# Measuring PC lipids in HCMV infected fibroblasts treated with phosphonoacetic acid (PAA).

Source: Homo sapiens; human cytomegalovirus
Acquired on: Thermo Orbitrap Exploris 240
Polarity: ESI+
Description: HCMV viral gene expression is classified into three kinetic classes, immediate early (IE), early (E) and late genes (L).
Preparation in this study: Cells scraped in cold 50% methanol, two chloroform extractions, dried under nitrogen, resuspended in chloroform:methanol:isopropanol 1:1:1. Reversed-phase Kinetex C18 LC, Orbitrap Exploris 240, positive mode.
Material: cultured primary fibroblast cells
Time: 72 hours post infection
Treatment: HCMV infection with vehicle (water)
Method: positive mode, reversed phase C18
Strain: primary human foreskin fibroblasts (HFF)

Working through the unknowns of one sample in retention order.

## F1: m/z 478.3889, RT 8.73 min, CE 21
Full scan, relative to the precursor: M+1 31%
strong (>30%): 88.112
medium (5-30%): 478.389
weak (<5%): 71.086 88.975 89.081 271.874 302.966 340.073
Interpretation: Ion formula probably C29H52NO4+. A better scan would help confirm this. Estimated probability 0.89.
Peak assignments: m/z 71.086 C5H11+; m/z 88.112 C5H14N+; m/z 478.389 C29H52NO4+ (precursor)

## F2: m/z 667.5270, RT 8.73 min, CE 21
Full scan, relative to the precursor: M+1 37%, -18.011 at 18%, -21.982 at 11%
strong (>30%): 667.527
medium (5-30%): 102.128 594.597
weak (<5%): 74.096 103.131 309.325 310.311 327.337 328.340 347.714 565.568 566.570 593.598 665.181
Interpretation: Composition C41H72NaO5+; not identified further. Another ion of the same compound would help confirm this.

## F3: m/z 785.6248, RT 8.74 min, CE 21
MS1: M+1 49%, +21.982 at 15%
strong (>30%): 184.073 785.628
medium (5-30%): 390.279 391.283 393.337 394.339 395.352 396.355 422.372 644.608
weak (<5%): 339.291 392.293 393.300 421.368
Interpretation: Composition C45H87NO7P+; not identified further. Likely class: Glycerophospholipids. The selected precursor is its M+1 isotope peak. Estimated probability 0.98.

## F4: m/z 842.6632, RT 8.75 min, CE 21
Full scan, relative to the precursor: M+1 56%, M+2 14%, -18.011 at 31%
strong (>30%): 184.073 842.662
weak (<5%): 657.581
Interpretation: Ion C48H93NO8P+, likely [M+H]+ of C48H92NO8P; structure open. Likely class: Glycerophospholipids. Estimated probability 0.89.
Peak assignments: m/z 184.073 C5H15NO4P+; m/z 842.662 C48H93NO8P+ (precursor)

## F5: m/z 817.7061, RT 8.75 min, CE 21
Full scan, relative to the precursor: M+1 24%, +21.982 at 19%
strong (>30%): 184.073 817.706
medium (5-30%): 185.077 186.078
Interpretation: Probably SM 42:1;O2, C47H95N2O6P, as [M+H]+. The selected precursor is its M+2 isotope peak. Estimated probability 0.82.

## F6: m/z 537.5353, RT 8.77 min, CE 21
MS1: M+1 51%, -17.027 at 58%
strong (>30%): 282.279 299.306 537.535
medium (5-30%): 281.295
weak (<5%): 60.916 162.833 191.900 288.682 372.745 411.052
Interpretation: [M+H]+ of C34H68N2O2; probably N-[2-(hexadecanoylamino)ethyl]hexadecanamide, CCCCCCCCCCCCCCCC(=O)NCCNC(=O)CCCCCCCCCCCCCCC or a near isomer. Likely class: Fatty Acyls. Estimated probability 0.72.
Possible structures for C34H68N2O2 [M+H]+ (probability): N-[2-(hexadecanoylamino)ethyl]hexadecanamide, CCCCCCCCCCCCCCCC(=O)NCCNC(=O)CCCCCCCCCCCCCCC 72%; 2-hexyl-N-[2-(2-hexyldecanoylamino)ethyl]decanamide, CCCCCCCCC(CCCCCC)C(=O)NCCNC(=O)C(CCCCCC)CCCCCCCC 4%; not listed 24%
Peak assignments: m/z 281.295 C18H37N2+; m/z 282.279 C18H36NO+; m/z 299.306 C18H39N2O+; m/z 537.535 C34H69N2O2+ (precursor)

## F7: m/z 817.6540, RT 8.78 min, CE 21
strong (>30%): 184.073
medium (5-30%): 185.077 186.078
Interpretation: Lipid PC 38:1 (C46H90NO8P, [M+H]+); chains and positions are not fixed. The selected precursor is its M+1 isotope peak. Estimated probability 0.93. The spectrum may be mixed.

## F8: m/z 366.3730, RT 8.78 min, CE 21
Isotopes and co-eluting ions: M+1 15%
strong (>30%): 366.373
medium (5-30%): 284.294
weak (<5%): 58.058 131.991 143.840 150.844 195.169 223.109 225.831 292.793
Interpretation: Ion formula probably C24H48NO+. Estimated probability 0.54.
Possible structures for C24H47NO [M+H]+ (probability): N-cyclohexyloctadecanamide, CCCCCCCCCCCCCCCCCC(=O)NC1CCCCC1 14%; not listed 86%
Peak assignments: m/z 284.294 C18H38NO+; m/z 366.373 C24H48NO+ (precursor)
